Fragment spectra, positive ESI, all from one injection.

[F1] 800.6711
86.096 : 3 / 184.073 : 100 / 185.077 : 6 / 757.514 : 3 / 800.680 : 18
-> [M+H]+ of SM 41:2;O2, C46H91N2O6P. The selected precursor is its M+1 isotope peak. The spectrum may be mixed. Elutes at 485 s. Collision energy 21.

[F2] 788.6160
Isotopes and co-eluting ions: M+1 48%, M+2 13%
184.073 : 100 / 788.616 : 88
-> Ion C44H87NO8P+, likely [M+H]+ of C44H86NO8P; structure open. Elutes at 485 s. Collision energy 21.
Peaks:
184.073: C5H15NO4P+
788.616: precursor

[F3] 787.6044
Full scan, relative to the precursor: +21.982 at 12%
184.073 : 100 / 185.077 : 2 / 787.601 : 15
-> Ion formula C44H85NO8P+; adduct and structure open. Class: Glycerophospholipids. The selected precursor is its M+1 isotope peak. Elutes at 486 s. Collision energy 21.

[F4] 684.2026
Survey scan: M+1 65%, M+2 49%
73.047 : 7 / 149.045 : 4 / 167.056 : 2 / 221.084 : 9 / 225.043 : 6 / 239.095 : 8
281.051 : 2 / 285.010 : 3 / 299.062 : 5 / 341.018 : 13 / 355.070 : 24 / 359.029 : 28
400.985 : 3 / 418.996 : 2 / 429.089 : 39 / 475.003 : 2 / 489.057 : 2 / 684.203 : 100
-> Likely siloxane background ion. Elutes at 486 s. Collision energy 21.

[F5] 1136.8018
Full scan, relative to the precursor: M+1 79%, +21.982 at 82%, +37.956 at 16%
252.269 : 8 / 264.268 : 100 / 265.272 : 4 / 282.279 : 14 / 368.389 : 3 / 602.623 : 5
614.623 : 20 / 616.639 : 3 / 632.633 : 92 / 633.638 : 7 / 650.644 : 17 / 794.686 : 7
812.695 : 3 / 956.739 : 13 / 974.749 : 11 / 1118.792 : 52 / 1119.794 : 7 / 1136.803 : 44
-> Ion C60H114NO18+, likely [M+H]+ of C60H113NO18; structure open. Class: Sphingolipids. Elutes at 486 s. Collision energy 21.
Peaks:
252.269: C17H34N+
264.268: C18H34N+
282.279: C18H36NO+
632.633: C42H82NO2+
650.644: C42H84NO3+
794.686: C48H92NO7+
956.739: C54H102NO12+ (C6H12O6 lost)
974.749: C54H104NO13+ (C6H10O5 lost)
1118.792: C60H112NO17+ (H2O lost)
1136.803: precursor
Structure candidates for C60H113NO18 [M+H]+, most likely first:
CCCCCCCCCCCCCC=CC(O)C(COC1OC(CO)C(OC2OC(CO)C(OC3OC(CO)C(O)C(O)C3O)C(O)C2O)C(O)C1O)NC(=O)CCCCCCCCCCCCCCCCCCCCCCC (0.22)
CCCCCCCCCCCCCC=CC(O)C(COC1OC(CO)C(O)C(OC2OC(CO)C(O)C(O)C2O)C1OC1OC(CO)C(O)C(O)C1O)NC(=O)CCCCCCCCCCCCCCCCCCCCCCC (0.11)
CCCCCCCCCCCCCC=CC(O)C(COC1OC(COC2OC(CO)C(OC3OC(CO)C(O)C(O)C3O)C(O)C2O)C(O)C(O)C1O)NC(=O)CCCCCCCCCCCCCCCCCCCCCCC (0.09)
iGb3Cer d18:1/24:0, CCCCCCCCCCCCCC=CC(O)C(COC1OC(CO)C(OC2OC(CO)C(O)C(OC3OC(CO)C(O)C(O)C3O)C2O)C(O)C1O)NC(=O)CCCCCCCCCCCCCCCCCCCCCCC (0.08)
not listed (0.50)

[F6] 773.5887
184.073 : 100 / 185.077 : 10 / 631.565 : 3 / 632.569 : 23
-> Ion formula C43H83NO8P+; adduct and structure open. Class: Glycerophospholipids. The selected precursor is its M+1 isotope peak. The spectrum may be mixed. Elutes at 486 s. Collision energy 21.

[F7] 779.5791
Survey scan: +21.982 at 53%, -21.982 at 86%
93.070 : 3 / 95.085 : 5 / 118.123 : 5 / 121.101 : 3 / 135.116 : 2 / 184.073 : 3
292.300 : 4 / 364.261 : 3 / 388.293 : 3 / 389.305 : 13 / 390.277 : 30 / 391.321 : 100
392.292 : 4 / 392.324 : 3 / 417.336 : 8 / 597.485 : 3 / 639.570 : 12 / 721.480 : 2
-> Best ion formula, uncertain: C45H81NO7P+. The selected precursor is its M+1 isotope peak. Elutes at 487 s. Collision energy 21.

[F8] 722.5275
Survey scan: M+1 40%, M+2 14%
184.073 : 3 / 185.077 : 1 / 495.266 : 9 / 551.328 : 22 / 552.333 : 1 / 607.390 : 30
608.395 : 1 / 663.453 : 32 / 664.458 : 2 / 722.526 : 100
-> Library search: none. Ranked ion formulas (unconfirmed): C45H73NO4P+ (82% of fragment height). Losses from the precursor: C3H9N to 663.453. Elutes at 488 s. Collision energy 21.

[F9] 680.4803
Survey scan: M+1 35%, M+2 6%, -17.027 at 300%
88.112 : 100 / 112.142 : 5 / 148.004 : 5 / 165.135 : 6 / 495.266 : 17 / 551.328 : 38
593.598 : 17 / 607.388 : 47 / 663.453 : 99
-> Best ion formula, uncertain: C42H67NO4P+. Elutes at 488 s. Collision energy 21.
Peaks:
495.266: C30H40O4P+ (C12H27N lost)
551.328: C34H48O4P+ (C8H19N lost)
663.453: C42H64O4P+ (NH3 lost)

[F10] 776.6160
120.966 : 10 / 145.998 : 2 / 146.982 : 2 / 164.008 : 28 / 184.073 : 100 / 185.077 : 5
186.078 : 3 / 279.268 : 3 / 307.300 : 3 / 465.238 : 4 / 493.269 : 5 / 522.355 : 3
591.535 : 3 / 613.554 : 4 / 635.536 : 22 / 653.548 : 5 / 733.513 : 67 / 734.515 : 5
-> [M+H]+ of PC 35:0, C43H86NO8P. This scan alone may not settle the call. The spectrum may be mixed. Elutes at 488 s. Collision energy 21.
Peaks:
184.073: C5H15NO4P+
613.554: C41H73O3+ (C2H14NO5P lost)
635.536: C36H76O6P+ (C7H11NO2 lost)
653.548: C36H78O7P+ (C7H9NO lost)

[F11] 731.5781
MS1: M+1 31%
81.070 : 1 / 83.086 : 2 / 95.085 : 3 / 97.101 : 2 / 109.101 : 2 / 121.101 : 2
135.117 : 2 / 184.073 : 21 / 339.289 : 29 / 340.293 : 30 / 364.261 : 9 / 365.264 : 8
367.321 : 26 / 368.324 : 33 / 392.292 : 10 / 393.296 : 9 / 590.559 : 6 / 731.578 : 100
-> Ion formula C41H81NO7P+; adduct and structure open. Class: Glycerophospholipids. The selected precursor is its M+1 isotope peak. Elutes at 489 s. Collision energy 21.

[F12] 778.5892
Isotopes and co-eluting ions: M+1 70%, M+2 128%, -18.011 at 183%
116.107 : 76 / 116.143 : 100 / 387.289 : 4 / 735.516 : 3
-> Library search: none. No confident formula. Elutes at 490 s. Collision energy 21.

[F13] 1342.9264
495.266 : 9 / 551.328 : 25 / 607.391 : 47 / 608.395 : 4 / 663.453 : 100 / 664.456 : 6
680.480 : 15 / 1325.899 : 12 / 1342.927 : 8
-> Ion formula C84H130NO8P2+; adduct and structure open. This ion alone may not settle the call. Much of the strong signal is not assigned to this ion. Elutes at 490 s. Collision energy 21.

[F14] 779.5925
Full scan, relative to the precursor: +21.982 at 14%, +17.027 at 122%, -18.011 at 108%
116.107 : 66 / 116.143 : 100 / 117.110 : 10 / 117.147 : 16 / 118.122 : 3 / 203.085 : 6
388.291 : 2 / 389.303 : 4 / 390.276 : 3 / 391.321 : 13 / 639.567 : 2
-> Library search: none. No confident formula. Elutes at 490 s. Collision energy 21.

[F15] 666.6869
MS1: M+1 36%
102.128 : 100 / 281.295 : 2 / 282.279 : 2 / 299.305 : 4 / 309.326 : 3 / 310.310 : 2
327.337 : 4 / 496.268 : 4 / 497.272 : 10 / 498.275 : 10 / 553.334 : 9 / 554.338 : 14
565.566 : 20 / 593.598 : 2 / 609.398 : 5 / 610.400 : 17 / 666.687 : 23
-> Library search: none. Ranked ion formulas (unconfirmed): C42H88N3O2+ (52% of fragment height). Elutes at 491 s. Collision energy 21.

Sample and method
Species: Homo sapiens; human cytomegalovirus
MS platform: Thermo Orbitrap Exploris 240
Preparation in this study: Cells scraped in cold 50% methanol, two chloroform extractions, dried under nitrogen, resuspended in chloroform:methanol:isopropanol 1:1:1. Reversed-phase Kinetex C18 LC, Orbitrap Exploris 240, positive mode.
Treatment: HCMV infection with vehicle (water)
Method: positive mode, reversed phase C18
Material: cultured primary fibroblast cells
Time: 72 hours post infection
Strain: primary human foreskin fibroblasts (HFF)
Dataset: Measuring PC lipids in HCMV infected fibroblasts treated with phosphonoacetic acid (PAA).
